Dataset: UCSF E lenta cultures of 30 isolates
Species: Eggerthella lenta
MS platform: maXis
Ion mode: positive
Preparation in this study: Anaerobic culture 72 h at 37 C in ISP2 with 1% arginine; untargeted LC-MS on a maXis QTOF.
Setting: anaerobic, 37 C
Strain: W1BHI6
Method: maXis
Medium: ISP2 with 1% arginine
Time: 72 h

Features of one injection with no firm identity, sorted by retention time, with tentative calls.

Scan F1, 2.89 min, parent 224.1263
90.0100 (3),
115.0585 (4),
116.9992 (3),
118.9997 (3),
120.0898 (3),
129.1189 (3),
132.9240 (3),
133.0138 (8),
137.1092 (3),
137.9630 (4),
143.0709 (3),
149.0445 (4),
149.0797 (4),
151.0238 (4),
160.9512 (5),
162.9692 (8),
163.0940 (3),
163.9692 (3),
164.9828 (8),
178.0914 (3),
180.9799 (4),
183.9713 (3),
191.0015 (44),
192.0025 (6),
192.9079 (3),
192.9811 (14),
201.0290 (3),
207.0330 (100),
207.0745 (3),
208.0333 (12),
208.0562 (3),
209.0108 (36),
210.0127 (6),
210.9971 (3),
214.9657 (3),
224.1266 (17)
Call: Ion formula C10H19NNaO3+; adduct and structure open. Another ion of the same compound would help confirm this. Much of the strong signal is not assigned to this ion.

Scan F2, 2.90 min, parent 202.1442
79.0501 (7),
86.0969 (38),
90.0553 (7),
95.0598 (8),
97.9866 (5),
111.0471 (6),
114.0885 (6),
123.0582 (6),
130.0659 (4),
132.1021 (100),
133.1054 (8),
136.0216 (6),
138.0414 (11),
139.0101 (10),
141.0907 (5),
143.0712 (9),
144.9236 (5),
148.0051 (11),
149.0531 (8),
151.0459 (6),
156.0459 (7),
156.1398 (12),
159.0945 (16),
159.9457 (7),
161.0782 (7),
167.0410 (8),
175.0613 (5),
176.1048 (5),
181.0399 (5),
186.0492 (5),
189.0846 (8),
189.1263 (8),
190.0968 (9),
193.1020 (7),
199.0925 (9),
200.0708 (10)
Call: Ion C10H20NO3+, likely [M+H]+ of C10H19NO3; structure open. Class: Carboxylic acids and derivatives. (p = 0.82).
Peak formulas, by exact mass: 86.0969 = C5H12N+; 90.0553 = C3H8NO2+; 132.1021 = C6H14NO2+ (loss of C4H6O); 141.0907 = C8H13O2+ (loss of C2H7NO); 143.0712 = C7H11O3+ (loss of C3H9N)

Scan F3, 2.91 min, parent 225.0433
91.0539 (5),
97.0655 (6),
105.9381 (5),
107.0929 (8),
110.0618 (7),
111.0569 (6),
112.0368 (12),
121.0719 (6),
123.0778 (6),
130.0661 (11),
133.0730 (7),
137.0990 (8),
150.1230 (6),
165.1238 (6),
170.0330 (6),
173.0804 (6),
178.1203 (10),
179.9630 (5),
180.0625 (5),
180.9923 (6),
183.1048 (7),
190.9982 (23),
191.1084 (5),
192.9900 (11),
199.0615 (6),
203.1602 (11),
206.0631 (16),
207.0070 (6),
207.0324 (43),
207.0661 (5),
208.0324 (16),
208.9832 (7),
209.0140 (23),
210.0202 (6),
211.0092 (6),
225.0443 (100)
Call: Losses from the precursor: H2O to 207.0324. By mass alone: 130.0661 C9H8N+, 97.0655 C6H9O+, 91.0539 C7H7+. Possible markers: 130.0661 (indole methylene).

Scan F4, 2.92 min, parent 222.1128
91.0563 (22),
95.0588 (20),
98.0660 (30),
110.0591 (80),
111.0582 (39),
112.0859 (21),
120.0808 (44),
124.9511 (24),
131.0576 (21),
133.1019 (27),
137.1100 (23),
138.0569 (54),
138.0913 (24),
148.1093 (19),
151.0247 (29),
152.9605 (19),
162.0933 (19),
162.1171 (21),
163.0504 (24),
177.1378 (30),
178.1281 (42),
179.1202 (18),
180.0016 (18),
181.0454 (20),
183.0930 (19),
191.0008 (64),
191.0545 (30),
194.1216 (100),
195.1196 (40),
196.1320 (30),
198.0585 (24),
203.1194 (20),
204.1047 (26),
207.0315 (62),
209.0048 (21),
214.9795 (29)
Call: Ion formula probably C12H16NO3+. Much of the strong signal is not assigned to this ion.

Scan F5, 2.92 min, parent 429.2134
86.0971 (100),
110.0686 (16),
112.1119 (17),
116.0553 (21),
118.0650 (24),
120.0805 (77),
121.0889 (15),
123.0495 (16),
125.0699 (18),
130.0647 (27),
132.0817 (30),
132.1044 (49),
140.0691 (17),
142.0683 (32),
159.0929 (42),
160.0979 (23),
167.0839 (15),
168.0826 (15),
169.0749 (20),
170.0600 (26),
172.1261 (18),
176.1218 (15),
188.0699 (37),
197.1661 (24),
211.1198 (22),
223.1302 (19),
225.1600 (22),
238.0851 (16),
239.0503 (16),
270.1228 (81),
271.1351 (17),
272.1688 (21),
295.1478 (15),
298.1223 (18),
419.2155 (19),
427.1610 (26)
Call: Ion formula probably C22H29N4O5+. (p = 0.60).
Peak formulas, by exact mass: 86.0971 = C5H12N+; 112.1119 = C7H14N+; 118.0650 = C8H8N+; 120.0805 = C8H10N+; 121.0889 = C8H11N+•; 130.0647 = C9H8N+; 132.0817 = C9H10N+; 140.0691 = C5H8N4O+•; 159.0929 = C10H11N2+; 160.0979 = C7H14NO3+; 170.0600 = C11H8NO+; 197.1661 = C11H21N2O+; 211.1198 = C9H15N4O2+; 223.1302 = C8H19N2O5+; 225.1600 = C12H21N2O2+; 270.1228 = C15H16N3O2+; 271.1351 = C17H19O3+; 298.1223 = C21H16NO+

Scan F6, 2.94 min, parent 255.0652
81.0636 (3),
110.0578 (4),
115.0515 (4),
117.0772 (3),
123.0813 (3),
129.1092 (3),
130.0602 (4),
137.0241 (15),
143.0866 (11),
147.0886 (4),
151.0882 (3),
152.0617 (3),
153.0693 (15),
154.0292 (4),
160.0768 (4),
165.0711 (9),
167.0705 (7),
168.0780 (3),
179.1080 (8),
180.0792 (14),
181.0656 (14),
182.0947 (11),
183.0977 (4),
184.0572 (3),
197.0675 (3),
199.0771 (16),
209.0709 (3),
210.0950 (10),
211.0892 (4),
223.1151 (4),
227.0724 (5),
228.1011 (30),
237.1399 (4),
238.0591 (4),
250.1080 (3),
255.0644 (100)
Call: Ion formula probably C15H11O4+.

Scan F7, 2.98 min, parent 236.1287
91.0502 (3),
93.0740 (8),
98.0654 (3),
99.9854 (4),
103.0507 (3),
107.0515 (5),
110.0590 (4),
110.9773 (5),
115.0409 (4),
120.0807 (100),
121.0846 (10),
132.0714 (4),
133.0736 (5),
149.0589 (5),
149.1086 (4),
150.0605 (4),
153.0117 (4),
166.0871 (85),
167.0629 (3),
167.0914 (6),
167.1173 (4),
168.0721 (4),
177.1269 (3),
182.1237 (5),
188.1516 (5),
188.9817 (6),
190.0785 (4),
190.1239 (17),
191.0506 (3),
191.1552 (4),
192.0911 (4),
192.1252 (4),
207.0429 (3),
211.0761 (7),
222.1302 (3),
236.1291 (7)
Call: Phe-C4:0, CCCC(=O)NC(Cc1ccccc1)C(=O)O or a close isomer (C13H17NO3, [M+H]+). A better scan would help confirm this. (p = 0.92).
Peak formulas, by exact mass: 120.0807 = C8H10N+; 166.0871 = C9H12NO2+ (loss of C4H6O); 190.1239 = C12H16NO+ (loss of CH2O2); 236.1291 = C13H18NO3+ precursor
Candidates for C13H17NO3 [M+H]+, with the chance of each: 0.20 Phe-C4:0, CCCC(=O)NC(Cc1ccccc1)C(=O)O; 0.07 2-(2-methylpropanoylamino)-3-phenylpropanoic acid, CC(C)C(=O)NC(Cc1ccccc1)C(=O)O; 0.73 not listed

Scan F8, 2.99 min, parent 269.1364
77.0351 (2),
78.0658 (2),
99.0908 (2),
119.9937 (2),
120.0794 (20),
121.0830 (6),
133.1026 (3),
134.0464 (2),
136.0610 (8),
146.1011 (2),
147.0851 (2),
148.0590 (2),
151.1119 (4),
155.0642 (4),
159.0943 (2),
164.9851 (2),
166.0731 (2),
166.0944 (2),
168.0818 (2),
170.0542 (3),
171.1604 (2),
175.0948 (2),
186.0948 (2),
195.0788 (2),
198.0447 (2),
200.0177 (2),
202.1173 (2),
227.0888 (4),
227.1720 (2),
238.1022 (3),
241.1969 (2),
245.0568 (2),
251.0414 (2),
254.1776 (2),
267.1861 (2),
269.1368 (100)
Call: Losses from the precursor: C3H6 to 227.0888, H3PO4 to 171.1604. By mass alone: 171.1604 C8H19N4+.

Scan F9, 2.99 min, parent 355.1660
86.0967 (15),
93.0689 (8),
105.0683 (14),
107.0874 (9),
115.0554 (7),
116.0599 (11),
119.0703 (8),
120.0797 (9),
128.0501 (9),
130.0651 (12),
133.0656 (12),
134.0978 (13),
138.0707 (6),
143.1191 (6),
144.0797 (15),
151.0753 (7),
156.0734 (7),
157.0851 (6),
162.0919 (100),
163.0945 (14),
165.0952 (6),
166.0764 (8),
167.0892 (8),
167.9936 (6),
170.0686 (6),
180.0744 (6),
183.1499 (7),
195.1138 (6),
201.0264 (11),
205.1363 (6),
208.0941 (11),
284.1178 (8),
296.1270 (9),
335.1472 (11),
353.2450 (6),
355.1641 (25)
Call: Ion C20H23N2O4+, likely [M+H]+ of C20H22N2O4; structure open. (p = 0.85).
Peak formulas, by exact mass: 86.0967 = C5H12N+; 115.0554 = C9H7+; 119.0703 = C5H11O3+; 128.0501 = C9H6N+; 130.0651 = C9H8N+; 133.0656 = C9H9O+; 143.1191 = C7H15N2O+; 151.0753 = C9H11O2+; 162.0919 = C10H12NO+; 195.1138 = C10H15N2O2+; 296.1270 = C18H18NO3+ (loss of C2H5NO); 355.1641 = C20H23N2O4+ precursor
Candidates for C20H22N2O4 [M+H]+, with the chance of each: 0.11 CC(=O)NC(Cc1ccccc1)C(=O)NC(Cc1ccccc1)C(=O)O; 0.89 not listed

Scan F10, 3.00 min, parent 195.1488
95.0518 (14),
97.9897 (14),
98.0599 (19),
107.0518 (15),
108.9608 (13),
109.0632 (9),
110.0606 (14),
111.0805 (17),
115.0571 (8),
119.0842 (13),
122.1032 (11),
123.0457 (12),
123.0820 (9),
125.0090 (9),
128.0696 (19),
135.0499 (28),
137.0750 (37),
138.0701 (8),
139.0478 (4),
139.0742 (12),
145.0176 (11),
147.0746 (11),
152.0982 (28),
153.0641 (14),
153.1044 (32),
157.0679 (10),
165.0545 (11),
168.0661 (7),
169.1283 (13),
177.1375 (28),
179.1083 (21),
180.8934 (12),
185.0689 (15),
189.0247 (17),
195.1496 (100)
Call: Losses from the precursor: H2O to 177.1375. By mass alone: 110.0606 C6H8NO+.

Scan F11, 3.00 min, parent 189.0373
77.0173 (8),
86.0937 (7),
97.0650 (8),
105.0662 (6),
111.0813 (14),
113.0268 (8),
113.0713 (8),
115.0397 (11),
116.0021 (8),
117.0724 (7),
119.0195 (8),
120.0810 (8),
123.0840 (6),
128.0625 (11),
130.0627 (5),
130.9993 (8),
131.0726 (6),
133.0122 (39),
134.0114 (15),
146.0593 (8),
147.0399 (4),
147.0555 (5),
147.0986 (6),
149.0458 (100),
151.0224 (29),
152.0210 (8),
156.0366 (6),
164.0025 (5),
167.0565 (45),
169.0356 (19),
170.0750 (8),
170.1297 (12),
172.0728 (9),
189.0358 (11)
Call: Reads as siloxane background ion. A better scan would help confirm this. (p = 0.93)

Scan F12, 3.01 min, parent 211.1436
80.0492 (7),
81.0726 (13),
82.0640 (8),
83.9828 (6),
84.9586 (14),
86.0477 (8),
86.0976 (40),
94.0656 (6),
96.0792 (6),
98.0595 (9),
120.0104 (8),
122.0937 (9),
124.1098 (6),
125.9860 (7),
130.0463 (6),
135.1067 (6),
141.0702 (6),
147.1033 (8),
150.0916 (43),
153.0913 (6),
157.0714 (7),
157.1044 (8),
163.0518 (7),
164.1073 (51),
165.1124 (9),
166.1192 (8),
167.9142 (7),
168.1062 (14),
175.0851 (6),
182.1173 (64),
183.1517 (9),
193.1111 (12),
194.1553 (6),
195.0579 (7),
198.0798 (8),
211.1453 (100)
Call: Ion C11H19N2O2+, likely [M+H]+ of C11H18N2O2; structure open. A better scan would help confirm this. (p = 0.77).
Peak formulas, by exact mass: 80.0492 = C5H6N+; 86.0976 = C5H12N+; 94.0656 = C6H8N+; 98.0595 = C5H8NO+; 150.0916 = C9H12NO+ (loss of C2H7NO); 153.0913 = C9H13O2+ (loss of C2H6N2); 164.1073 = C10H14NO+ (loss of CH5NO); 182.1173 = C10H16NO2+ (loss of CH3N); 193.1111 = C11H15NO2+•; 211.1453 = C11H19N2O2+ precursor
Candidates for C11H18N2O2 [M+H]+, with the chance of each: 0.23 Cyclo(proline-leucine), CC(C)CC1NC(=O)C2CCCN2C1=O; 0.77 not listed

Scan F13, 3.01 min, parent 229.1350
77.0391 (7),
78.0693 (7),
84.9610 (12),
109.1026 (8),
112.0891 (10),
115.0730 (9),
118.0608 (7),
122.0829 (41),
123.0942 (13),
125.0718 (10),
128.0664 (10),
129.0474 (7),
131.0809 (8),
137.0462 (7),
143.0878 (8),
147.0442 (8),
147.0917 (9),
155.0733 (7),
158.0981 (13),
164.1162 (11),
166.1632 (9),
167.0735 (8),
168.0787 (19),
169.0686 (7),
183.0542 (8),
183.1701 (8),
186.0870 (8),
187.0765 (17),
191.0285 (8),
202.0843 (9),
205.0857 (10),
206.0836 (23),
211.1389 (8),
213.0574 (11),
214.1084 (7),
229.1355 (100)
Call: Ion formula probably C14H17N2O+. A better scan would help confirm this.

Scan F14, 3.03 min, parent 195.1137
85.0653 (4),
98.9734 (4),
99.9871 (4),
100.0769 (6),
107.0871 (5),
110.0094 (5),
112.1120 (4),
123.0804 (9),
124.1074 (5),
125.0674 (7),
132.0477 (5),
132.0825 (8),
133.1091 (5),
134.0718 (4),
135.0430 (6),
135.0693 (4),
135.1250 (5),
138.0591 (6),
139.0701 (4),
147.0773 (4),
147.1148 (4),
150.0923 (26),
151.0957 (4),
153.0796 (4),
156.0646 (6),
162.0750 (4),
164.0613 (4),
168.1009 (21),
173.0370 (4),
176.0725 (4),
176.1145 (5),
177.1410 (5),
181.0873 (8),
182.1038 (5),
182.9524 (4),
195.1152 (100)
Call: Losses from the precursor: CH3NO to 150.0923. By mass alone: 150.0923 C9H12NO+, 112.1120 C7H14N+, 100.0769 C5H10NO+, 85.0653 C5H9O+.

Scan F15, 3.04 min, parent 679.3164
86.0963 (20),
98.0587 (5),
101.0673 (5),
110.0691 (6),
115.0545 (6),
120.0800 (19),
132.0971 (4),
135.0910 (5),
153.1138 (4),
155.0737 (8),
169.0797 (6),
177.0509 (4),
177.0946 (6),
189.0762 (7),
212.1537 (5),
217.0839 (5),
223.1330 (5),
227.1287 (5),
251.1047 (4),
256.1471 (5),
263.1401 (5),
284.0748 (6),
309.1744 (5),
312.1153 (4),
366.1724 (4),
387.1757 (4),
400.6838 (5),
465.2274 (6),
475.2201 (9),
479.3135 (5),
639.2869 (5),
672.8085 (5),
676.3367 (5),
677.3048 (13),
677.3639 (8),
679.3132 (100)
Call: By mass alone: 115.0545 C9H7+, 86.0963 C5H12N+. Possible markers: 86.0963 (leucine or isoleucine immonium).

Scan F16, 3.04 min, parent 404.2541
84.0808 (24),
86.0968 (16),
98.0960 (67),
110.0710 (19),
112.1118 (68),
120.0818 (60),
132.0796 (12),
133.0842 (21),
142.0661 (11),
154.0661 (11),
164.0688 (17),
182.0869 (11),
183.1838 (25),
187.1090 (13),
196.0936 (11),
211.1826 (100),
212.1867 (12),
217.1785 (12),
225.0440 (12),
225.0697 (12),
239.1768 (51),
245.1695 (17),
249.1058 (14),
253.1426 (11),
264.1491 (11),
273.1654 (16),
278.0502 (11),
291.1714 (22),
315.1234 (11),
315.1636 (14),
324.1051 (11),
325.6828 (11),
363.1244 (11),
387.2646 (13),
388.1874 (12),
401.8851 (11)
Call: Ion formula probably C22H34N3O4+. A better scan would help confirm this. (p = 0.74).
Peak formulas, by exact mass: 84.0808 = C5H10N+; 86.0968 = C5H12N+; 98.0960 = C6H12N+; 110.0710 = C5H8N3+; 112.1118 = C7H14N+; 120.0818 = C8H10N+; 142.0661 = C10H8N+; 154.0661 = C11H8N+; 187.1090 = C8H15N2O3+; 239.1768 = C13H23N2O2+; 273.1654 = C21H21+; 291.1714 = C16H23N2O3+
